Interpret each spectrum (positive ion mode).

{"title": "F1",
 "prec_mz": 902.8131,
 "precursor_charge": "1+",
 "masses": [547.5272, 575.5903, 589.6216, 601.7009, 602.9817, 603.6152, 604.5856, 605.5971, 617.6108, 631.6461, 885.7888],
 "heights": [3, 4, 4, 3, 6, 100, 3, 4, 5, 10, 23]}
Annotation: Composition C57H108NO6+; not identified further. A better scan would help confirm this. RT = 1698 s

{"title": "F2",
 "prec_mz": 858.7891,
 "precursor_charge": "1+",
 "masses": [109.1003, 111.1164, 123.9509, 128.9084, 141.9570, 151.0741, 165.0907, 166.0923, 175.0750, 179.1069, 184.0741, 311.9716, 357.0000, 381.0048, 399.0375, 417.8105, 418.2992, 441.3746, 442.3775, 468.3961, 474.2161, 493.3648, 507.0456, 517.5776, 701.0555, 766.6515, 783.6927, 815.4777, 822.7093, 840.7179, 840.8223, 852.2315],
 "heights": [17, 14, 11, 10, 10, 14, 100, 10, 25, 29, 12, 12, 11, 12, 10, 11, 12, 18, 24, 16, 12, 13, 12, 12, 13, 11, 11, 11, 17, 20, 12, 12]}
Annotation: Ion formula probably C55H104NO5+. RT = 1698 s

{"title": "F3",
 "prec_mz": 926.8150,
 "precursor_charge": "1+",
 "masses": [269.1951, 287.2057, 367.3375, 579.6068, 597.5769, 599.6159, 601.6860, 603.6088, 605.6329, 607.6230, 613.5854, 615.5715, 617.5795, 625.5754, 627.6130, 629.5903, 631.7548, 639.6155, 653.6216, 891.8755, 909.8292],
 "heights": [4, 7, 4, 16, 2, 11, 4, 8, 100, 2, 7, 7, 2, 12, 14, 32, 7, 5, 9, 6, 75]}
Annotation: Ion formula probably C59H108NO6+. RT = 1700 s

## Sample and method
Source given for the study: soil microbial community
Instrument: LTQ Orbitrap Velos Pro
Sample metadata: time: 10 min after wet-up; treatment: rewetting with water to 19% gravimetric water; method: LC-MS/MS positive mode, reversed-phase lipidomics; material: arid grassland soil
Title: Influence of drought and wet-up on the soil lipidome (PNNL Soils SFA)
